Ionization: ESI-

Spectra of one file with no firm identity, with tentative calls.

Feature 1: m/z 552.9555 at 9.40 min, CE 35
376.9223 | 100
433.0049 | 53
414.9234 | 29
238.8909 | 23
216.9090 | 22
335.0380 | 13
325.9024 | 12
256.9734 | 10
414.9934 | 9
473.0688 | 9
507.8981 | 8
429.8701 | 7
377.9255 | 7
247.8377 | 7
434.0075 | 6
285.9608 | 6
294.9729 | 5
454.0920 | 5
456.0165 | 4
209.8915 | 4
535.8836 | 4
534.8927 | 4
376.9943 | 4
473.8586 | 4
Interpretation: Likely inorganic or metal-containing ion. (p = 0.80)

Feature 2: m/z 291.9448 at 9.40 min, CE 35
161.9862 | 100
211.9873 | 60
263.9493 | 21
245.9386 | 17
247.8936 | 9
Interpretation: Likely inorganic or metal-containing ion. (p = 0.80)

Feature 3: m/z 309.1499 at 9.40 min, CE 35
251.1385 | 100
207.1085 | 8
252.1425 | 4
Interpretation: Ion formula probably C20H21O3-. Some main peaks are unassigned, so the spectrum may be mixed.

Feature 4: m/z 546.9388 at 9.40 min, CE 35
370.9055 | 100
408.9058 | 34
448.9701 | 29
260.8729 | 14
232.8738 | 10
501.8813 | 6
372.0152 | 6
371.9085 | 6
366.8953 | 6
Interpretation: Likely inorganic or metal-containing ion. (p = 0.65)

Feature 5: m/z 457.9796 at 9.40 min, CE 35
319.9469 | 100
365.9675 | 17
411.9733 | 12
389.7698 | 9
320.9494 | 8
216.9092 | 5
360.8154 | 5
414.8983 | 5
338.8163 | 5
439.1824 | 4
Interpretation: Likely inorganic or metal-containing ion. (p = 0.65)

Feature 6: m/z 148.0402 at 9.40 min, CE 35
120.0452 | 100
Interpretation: Ion C8H6NO2-, likely [M-H]- of C8H7NO2; structure open. (p = 0.88).
Candidates for C8H7NO2 [M-H]-, with the chance of each: 2H-1,4-Benzoxazin-3(4H)-one, O=C1COc2ccccc2N1: 0.14 | 5-Hydroxyoxindole, O=C1Cc2cc(O)ccc2N1: 0.04 | 2-formylphenylformamide, O=CNc1ccccc1C=O: 0.03 | other: 0.79
Fragment ions: 120.0452 = C7H6NO- (loss of CO)

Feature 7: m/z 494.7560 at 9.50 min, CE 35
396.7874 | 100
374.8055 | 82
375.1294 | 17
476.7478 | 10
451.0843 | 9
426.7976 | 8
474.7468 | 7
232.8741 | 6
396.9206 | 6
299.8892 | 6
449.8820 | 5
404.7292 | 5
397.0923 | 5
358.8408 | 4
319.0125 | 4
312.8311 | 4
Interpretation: Likely inorganic or metal-containing ion. (p = 0.65)

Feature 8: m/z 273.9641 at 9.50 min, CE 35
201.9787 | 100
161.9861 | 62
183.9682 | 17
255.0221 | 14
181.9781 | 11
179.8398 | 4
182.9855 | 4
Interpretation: Likely inorganic or metal-containing ion. (p = 0.80)

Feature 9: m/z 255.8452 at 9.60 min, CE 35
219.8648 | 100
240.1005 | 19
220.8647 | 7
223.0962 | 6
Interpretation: Likely inorganic or metal-containing ion. (p = 0.80)

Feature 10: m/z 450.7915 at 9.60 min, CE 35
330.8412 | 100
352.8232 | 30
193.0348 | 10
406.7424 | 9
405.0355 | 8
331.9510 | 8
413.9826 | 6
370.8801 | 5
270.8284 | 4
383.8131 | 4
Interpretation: Likely inorganic or metal-containing ion. (p = 0.80)

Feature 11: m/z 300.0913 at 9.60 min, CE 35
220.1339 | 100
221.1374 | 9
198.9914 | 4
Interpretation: Ion formula probably C13H18NO5S-. (p = 0.66).
Fragment ions: 220.1339 = C13H18NO2- (loss of SO3)

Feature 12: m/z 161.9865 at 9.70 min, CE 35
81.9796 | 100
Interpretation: Likely inorganic or metal-containing ion. (p = 0.65)

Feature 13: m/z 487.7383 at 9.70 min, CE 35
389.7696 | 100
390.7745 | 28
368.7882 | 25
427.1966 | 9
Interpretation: Likely inorganic or metal-containing ion. (p = 0.80)

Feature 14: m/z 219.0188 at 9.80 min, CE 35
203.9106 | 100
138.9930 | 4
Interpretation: Likely inorganic or metal-containing ion. (p = 0.65)

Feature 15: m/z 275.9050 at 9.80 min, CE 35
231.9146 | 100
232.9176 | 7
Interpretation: Likely inorganic or metal-containing ion. (p = 0.65)
